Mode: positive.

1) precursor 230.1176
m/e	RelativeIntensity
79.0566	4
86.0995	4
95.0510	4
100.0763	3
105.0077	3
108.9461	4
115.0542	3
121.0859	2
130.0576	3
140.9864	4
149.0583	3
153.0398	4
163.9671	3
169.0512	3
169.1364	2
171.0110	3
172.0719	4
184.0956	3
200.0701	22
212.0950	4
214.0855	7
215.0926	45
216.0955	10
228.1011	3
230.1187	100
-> Likely formula C14H15NO2 ([M+H]+, ion C14H16NO2+). This scan alone may not settle the call. RT = 0.7 min.
Candidates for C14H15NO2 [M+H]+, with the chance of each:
0.11 6-methoxy-2,4-dimethyl-2,3-dihydrofuro[3,2-c]quinoline, COc1cccc2c3c(c(C)nc12)CC(C)O3
0.03 5,8-dimethoxy-2,3-dihydro-1H-cyclopenta[b]quinoline, COc1ccc(OC)c2nc3c(cc12)CCC3
0.86 not listed
Assigned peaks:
100.0763 C5H10NO+
115.0542 C9H7+
200.0701 C12H10NO2+
214.0855 C13H12NO2+
215.0926 C13H13NO2+•
230.1187 precursor

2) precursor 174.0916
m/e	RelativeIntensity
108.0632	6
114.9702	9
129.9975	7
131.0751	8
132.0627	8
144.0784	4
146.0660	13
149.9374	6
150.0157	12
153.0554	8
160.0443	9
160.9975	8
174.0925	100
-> Best ion formula, uncertain: C11H12NO+. This scan alone may not settle the call. RT = 0.7 min

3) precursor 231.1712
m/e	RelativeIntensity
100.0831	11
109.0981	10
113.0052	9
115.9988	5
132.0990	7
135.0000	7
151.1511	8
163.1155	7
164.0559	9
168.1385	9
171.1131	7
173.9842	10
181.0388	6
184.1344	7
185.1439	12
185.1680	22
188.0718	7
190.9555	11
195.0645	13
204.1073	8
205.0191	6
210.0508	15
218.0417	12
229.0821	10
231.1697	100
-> The ion is C11H23N2O3+. This scan alone may not settle the call. RT = 0.8 min

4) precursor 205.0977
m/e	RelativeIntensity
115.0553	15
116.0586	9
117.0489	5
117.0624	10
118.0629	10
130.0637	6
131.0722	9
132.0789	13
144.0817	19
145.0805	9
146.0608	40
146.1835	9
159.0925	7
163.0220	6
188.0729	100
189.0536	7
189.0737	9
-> The ion is C11H13N2O2+. This scan alone may not settle the call. RT = 0.9 min

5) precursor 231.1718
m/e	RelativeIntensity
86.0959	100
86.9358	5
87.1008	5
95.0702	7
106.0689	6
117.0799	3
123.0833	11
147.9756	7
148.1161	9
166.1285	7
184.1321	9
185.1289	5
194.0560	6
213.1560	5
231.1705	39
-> Likely formula C11H22N2O3 ([M+H]+, ion C11H23N2O3+). Likely class: Carboxylic acids and derivatives. This scan alone may not settle the call. RT = 0.9 min.
Assigned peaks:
86.0959 C5H12N+
184.1321 C10H18NO2+
185.1289 C9H17N2O2+
231.1705 precursor

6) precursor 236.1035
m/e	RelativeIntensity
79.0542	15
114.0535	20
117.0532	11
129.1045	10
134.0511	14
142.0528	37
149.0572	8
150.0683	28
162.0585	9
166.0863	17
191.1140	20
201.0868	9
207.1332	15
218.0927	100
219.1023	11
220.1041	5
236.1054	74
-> Formula candidates: C11H14N3O3+, score 0.89. The first would be C11H13N3O3 as [M+H]+. If C11H14N3O3+: main product ions: 218.0927 C11H12N3O2+, 166.0863 C9H12NO2+, 79.0542 C6H7+. Mass differences fit H2O to 218.0927. RT = 0.9 min

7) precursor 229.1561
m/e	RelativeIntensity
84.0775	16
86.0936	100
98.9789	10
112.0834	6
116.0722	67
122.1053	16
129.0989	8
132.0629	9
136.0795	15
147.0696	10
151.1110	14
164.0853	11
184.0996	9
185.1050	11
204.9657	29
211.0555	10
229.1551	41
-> The ion is C11H21N2O3+. This scan alone may not settle the call. Some main peaks are unassigned, so the spectrum may be mixed. RT = 1.0 min

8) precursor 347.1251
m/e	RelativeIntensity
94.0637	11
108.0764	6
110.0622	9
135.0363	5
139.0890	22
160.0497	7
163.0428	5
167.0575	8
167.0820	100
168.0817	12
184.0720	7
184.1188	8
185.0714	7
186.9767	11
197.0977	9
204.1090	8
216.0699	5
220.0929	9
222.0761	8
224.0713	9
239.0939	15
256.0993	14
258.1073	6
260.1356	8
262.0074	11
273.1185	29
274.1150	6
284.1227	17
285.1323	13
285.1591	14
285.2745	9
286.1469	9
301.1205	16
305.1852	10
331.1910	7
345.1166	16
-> Best ion formula, uncertain: C17H19N2O6+. This scan alone may not settle the call. RT = 1.0 min

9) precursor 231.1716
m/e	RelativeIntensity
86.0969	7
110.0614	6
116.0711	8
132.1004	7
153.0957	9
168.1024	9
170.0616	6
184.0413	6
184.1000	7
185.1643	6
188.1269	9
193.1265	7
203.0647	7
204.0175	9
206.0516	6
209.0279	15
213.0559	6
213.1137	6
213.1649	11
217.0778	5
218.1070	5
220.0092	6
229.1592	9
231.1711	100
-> The ion is C11H23N2O3+. This scan alone may not settle the call. RT = 1.1 min

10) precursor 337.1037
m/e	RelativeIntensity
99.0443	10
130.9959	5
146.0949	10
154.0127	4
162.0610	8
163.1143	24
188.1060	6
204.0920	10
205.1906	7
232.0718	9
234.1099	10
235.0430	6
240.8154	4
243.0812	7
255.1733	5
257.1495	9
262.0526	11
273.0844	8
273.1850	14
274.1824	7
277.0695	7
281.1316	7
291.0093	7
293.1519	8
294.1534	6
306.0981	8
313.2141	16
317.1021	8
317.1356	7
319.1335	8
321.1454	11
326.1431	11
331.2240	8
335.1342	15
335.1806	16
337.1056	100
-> By mass alone: 154.0127 C6H4NO4+, 99.0443 C5H7O2+. RT = 1.3 min

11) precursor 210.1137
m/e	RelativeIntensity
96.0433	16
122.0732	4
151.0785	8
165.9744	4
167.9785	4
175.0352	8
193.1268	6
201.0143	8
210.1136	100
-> Best ion formula, uncertain: C11H16NO3+. This scan alone may not settle the call. RT = 1.5 min

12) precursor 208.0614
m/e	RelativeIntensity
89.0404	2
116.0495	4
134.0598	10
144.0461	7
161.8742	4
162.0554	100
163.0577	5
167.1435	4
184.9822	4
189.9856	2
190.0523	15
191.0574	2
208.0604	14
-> Likely formula C10H9NO4 ([M+H]+, ion C10H10NO4+). This scan alone may not settle the call. RT = 1.5 min.
Candidates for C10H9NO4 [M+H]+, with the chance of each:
0.07 2-(6-hydroxy-2-oxo-1,3-dihydroindol-3-yl)acetic acid, O=C(O)CC1C(=O)Nc2cc(O)ccc21
0.06 2-(7-hydroxy-2-oxo-1,3-dihydroindol-3-yl)acetic acid, O=C(O)CC1C(=O)Nc2c(O)cccc21
0.04 2-(5-hydroxy-2-oxo-1,3-dihydroindol-3-yl)acetic acid, O=C(O)CC1C(=O)Nc2ccc(O)cc21 (in silico)
0.83 not listed
Assigned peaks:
134.0598 C8H8NO+
162.0554 C9H8NO2+
208.0604 precursor

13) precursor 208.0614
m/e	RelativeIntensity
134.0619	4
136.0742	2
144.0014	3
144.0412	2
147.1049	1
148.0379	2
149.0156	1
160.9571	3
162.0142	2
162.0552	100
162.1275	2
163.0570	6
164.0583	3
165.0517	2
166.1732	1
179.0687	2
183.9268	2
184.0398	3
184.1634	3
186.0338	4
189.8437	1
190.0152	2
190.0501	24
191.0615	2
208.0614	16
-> Likely formula C10H9NO4 ([M+H]+, ion C10H10NO4+). This scan alone may not settle the call. RT = 1.5 min.
Assigned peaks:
162.0552 C9H8NO2+
190.0501 C10H8NO3+
208.0614 precursor

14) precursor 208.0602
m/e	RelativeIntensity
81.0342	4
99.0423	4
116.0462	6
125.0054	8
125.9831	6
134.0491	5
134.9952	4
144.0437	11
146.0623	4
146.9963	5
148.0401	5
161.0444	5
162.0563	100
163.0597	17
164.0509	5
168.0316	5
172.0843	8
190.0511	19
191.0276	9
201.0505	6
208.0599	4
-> The ion is C10H10NO4+. This scan alone may not settle the call. RT = 1.6 min

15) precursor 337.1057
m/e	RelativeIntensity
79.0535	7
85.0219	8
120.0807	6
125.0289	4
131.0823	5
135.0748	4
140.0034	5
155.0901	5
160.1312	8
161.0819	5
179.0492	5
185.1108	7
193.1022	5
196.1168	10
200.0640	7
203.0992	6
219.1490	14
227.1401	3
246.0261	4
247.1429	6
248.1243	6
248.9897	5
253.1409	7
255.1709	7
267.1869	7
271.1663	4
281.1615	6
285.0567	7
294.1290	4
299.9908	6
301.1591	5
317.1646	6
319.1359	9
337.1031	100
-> By mass alone: 120.0807 C8H10N+, 79.0535 C6H7+. RT = 2.0 min

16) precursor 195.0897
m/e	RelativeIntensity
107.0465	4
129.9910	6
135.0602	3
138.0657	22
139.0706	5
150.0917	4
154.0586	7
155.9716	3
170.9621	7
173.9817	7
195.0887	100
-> By mass alone: 150.0917 C9H12NO+. RT = 2.0 min
